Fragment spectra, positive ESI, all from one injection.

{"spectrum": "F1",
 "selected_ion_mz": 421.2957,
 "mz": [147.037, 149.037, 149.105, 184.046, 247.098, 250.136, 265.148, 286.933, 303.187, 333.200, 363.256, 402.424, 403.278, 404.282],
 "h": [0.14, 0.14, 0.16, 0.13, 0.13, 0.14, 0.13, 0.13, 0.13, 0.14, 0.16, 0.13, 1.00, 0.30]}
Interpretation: Ion formula probably C25H41O5+. A better scan would help confirm this. Much of the strong signal is not assigned to this ion. Elutes at 441 s.

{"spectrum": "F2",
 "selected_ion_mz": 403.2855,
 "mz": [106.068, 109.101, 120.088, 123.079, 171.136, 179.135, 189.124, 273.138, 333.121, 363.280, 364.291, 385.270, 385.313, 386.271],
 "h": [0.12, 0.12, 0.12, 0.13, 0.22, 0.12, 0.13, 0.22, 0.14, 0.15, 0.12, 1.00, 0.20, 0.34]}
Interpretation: Ion formula probably C23H40NaO4+. A better scan would help confirm this. Elutes at 481 s.

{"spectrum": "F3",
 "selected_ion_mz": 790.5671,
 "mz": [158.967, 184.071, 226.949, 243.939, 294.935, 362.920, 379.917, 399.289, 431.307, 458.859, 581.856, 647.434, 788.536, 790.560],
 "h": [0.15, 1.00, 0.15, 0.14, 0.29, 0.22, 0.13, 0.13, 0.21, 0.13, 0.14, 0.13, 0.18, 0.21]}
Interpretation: Ion formula probably C42H81NO10P+. A better scan would help confirm this. Elutes at 516 s.

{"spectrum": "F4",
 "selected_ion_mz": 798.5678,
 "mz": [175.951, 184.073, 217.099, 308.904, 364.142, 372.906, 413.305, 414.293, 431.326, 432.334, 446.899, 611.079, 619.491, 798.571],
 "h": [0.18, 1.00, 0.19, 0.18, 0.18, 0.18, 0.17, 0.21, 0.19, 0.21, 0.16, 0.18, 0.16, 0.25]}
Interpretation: Tentatively the lipid PC 36:4;O (C44H80NO9P, [M+H]+). Elutes at 521 s.
Assigned peaks: 184.073 = C5H15NO4P+; 798.571 = precursor

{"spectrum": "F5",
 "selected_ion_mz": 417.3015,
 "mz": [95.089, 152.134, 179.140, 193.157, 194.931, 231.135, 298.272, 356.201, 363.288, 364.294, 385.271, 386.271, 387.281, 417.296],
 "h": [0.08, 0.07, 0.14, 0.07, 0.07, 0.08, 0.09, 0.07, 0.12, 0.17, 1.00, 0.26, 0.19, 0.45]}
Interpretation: Likely formula C24H42O4 ([M+Na]+, ion C24H42NaO4+). A better scan would help confirm this. Elutes at 540 s.
Assigned peaks: 179.140 = C10H20NaO+; 231.135 = C13H20NaO2+; 385.271 = C23H38NaO3+; 417.296 = precursor

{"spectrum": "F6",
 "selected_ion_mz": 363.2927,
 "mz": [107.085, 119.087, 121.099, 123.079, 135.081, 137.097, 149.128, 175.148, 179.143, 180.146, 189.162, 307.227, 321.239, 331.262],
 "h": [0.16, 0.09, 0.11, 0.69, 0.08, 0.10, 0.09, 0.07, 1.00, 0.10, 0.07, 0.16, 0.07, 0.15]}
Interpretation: Ion formula probably C23H39O3+. A better scan would help confirm this. Elutes at 542 s.
Assigned peaks: 107.085 = C8H11+; 119.087 = C9H11+; 123.079 = C8H11O+; 135.081 = C9H11O+; 137.097 = C9H13O+; 175.148 = C13H19+; 179.143 = C12H19O+; 189.162 = C14H21+; 307.227 = C19H31O3+; 321.239 = C20H33O3+; 331.262 = C22H35O2+

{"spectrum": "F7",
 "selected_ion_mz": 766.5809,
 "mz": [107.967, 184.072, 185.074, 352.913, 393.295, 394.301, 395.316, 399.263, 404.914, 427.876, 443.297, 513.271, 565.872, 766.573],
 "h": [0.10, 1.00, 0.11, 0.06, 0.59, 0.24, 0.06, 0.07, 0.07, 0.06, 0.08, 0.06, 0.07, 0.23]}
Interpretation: Ion formula probably C44H81NO7P+. Elutes at 558 s.
Assigned peaks: 184.072 = C5H15NO4P+; 395.316 = C24H43O4+; 399.263 = C22H40O4P+; 766.573 = precursor

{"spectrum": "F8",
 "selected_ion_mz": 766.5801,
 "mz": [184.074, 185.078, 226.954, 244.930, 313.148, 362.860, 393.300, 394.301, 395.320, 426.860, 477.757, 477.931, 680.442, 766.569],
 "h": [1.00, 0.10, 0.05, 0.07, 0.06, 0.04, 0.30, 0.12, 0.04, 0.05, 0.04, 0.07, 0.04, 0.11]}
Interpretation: Ion formula probably C44H81NO7P+. A better scan would help confirm this. Elutes at 559 s.
Assigned peaks: 393.300 = C24H41O4+; 766.569 = precursor

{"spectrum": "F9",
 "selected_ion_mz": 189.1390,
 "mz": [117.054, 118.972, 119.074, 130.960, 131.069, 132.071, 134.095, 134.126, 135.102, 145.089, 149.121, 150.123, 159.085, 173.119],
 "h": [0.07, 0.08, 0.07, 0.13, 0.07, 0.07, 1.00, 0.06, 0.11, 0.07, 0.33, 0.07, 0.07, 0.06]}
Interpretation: The ion is C12H17N2+. A better scan would help confirm this. Elutes at 564 s.
Assigned peaks: 134.095 = C9H12N+

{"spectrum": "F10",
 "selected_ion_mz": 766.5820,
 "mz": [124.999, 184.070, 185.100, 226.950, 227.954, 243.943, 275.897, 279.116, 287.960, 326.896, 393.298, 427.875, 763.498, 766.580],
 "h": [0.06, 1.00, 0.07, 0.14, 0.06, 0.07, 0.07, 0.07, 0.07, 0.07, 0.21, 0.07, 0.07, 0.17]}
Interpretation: Ion formula probably C44H81NO7P+. Elutes at 565 s.

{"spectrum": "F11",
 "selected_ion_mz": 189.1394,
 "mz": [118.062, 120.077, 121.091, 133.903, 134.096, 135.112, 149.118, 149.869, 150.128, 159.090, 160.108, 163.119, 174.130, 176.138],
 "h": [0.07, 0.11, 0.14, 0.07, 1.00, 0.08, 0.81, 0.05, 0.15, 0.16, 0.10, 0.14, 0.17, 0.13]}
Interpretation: Likely formula C12H16N2 ([M+H]+, ion C12H17N2+). Much of the strong signal is not assigned to this ion. Elutes at 571 s.

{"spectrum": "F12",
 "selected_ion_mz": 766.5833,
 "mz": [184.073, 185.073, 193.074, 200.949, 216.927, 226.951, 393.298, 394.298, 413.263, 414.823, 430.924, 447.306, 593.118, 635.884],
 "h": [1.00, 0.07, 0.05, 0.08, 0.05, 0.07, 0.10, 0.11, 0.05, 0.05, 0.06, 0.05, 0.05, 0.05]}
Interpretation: Ion formula probably C44H81NO7P+. A better scan would help confirm this. Elutes at 571 s.
Assigned peaks: 184.073 = C5H15NO4P+; 393.298 = C24H41O4+; 394.298 = C23H40NO4+

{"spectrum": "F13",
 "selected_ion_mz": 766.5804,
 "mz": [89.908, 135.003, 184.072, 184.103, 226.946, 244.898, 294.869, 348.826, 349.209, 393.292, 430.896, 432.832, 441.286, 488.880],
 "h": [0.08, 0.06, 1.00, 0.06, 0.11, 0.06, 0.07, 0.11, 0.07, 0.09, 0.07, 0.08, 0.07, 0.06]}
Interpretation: Ion formula probably C44H81NO7P+. Elutes at 574 s.
Assigned peaks: 184.072 = C5H15NO4P+

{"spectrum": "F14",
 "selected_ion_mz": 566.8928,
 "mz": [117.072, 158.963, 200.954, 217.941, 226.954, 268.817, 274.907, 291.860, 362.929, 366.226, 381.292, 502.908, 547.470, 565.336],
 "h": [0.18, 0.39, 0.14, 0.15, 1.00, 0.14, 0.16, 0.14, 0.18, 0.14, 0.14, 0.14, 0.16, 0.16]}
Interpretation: Reads as inorganic or metal-containing ion. A better scan would help confirm this. Elutes at 575 s.

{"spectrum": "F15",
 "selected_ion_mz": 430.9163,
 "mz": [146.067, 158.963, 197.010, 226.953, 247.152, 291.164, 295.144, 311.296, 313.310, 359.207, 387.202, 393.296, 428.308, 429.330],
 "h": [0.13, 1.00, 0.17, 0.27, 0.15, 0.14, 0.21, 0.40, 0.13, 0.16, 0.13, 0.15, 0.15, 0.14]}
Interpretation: Reads as inorganic or metal-containing ion. A better scan would help confirm this. Elutes at 585 s.

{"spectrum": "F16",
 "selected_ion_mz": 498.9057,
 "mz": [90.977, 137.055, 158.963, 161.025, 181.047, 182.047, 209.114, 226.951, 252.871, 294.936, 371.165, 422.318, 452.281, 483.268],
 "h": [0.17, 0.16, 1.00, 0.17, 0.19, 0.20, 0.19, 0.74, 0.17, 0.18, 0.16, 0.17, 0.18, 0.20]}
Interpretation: Reads as inorganic or metal-containing ion. A better scan would help confirm this. Elutes at 595 s.

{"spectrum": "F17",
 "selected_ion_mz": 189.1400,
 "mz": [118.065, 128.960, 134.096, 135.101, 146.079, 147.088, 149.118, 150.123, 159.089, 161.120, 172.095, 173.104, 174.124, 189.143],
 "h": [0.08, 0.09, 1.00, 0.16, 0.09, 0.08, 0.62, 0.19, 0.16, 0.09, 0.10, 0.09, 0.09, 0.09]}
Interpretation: Likely formula C12H16N2 ([M+H]+, ion C12H17N2+). A better scan would help confirm this. Elutes at 601 s.
Assigned peaks: 118.065 = C8H8N+; 134.096 = C9H12N+
Ranked candidates for C12H16N2 [M+H]+: 2-(N,2,4,6-tetramethylanilino)acetonitrile, Cc1cc(C)c(N(C)CC#N)c(C)c1 (25%); none of these (75%)

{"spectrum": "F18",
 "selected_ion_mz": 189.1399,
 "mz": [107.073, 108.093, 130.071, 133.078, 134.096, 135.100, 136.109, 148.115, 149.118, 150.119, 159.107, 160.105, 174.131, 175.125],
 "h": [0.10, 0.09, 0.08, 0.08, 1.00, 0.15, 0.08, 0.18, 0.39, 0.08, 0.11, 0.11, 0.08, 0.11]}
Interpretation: Ion formula probably C12H17N2+. A better scan would help confirm this. Elutes at 602 s.
Assigned peaks: 133.078 = C8H9N2+; 134.096 = C9H12N+; 175.125 = C11H15N2+

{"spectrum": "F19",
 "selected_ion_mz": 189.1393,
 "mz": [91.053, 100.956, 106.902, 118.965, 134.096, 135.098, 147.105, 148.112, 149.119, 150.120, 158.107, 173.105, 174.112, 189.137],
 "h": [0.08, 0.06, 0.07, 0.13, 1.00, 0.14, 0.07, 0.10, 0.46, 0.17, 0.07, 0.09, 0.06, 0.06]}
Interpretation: The ion is C12H17N2+. A better scan would help confirm this. Elutes at 604 s.
Assigned peaks: 91.053 = C7H7+; 134.096 = C9H12N+; 148.112 = C10H14N+; 173.105 = C11H13N2+; 189.137 = precursor

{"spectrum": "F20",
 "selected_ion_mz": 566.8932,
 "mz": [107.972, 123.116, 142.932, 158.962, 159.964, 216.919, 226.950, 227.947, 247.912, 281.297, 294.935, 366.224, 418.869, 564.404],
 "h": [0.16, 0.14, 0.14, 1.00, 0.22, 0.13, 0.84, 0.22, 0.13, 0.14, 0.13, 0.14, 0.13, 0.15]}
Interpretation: Reads as inorganic or metal-containing ion. A better scan would help confirm this. Elutes at 605 s.

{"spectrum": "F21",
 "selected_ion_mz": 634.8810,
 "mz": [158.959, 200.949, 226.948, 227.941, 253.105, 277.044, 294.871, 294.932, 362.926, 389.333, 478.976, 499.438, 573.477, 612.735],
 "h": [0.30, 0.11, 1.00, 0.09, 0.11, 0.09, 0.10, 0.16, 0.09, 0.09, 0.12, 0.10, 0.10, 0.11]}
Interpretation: Reads as inorganic or metal-containing ion. A better scan would help confirm this. Elutes at 610 s.

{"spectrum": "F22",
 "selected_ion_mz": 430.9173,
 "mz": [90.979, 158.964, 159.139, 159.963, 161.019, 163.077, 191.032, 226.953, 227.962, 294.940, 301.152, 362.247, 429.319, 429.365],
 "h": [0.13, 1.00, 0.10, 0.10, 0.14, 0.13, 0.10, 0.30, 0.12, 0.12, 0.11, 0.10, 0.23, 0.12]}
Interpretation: Reads as inorganic or metal-containing ion. A better scan would help confirm this. Elutes at 620 s.

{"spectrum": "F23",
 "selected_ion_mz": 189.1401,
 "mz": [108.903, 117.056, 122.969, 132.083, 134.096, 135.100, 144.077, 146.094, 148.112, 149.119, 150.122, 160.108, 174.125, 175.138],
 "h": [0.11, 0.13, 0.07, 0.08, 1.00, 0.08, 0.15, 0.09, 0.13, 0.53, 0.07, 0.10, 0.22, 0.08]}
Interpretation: Ion formula probably C12H17N2+. A better scan would help confirm this. Elutes at 636 s.
Assigned peaks: 134.096 = C9H12N+; 148.112 = C10H14N+

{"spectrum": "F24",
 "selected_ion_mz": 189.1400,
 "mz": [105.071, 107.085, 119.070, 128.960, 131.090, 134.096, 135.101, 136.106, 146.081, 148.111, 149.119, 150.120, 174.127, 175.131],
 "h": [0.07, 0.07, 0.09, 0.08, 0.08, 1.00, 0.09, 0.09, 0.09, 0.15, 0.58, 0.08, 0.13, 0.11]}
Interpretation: Likely formula C12H16N2 ([M+H]+, ion C12H17N2+). Elutes at 637 s.
Assigned peaks: 105.071 = C8H9+; 107.085 = C8H11+; 134.096 = C9H12N+; 148.111 = C10H14N+

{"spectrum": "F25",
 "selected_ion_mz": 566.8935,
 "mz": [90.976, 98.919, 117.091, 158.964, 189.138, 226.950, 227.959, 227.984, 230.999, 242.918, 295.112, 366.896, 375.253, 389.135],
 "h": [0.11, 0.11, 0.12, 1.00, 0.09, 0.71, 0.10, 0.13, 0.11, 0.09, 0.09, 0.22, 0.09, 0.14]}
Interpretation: Reads as salt cluster ion (C8O8F12Na5+). A better scan would help confirm this. Elutes at 640 s.

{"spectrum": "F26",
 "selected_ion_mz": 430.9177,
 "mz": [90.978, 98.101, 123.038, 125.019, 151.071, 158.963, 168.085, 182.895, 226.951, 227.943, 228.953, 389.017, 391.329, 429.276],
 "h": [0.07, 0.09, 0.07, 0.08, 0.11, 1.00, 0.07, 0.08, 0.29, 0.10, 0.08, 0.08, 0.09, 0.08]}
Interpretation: Reads as inorganic or metal-containing ion. Elutes at 651 s.

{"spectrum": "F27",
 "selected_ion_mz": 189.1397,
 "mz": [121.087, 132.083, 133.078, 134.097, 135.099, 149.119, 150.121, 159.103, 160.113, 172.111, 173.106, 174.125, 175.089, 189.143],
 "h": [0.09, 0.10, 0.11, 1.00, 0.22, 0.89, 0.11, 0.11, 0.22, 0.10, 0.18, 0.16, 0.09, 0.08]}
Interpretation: Likely formula C12H16N2 ([M+H]+, ion C12H17N2+). Elutes at 667 s.
Assigned peaks: 133.078 = C8H9N2+; 134.097 = C9H12N+; 160.113 = C11H14N+; 172.111 = C12H14N+; 173.106 = C11H13N2+

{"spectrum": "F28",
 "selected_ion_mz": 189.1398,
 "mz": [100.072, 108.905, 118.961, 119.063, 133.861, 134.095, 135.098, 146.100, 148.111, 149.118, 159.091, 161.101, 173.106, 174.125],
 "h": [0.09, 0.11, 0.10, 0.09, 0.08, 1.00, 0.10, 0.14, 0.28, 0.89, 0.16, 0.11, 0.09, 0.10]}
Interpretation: Ion formula probably C12H17N2+. A better scan would help confirm this. Elutes at 670 s.
Assigned peaks: 134.095 = C9H12N+; 148.111 = C10H14N+; 159.091 = C10H11N2+; 173.106 = C11H13N2+

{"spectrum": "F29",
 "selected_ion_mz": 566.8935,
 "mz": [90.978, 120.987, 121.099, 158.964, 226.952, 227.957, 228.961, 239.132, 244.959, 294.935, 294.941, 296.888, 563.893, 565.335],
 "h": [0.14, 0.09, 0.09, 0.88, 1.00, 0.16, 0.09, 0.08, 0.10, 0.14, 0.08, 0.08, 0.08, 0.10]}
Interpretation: Reads as inorganic or metal-containing ion. Elutes at 673 s.

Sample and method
Species: Acropora yongei
Mass spectrometer: maXis
Preparation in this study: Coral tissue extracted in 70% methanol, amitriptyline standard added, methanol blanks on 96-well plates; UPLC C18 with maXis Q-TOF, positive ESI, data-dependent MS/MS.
Sample metadata: material: coral tissue extract; extract: 70% methanol; method: C18 UPLC, positive ESI, maXis Q-TOF
Data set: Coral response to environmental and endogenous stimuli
Tags: coral, bleaching, growth, ontogeny
Repository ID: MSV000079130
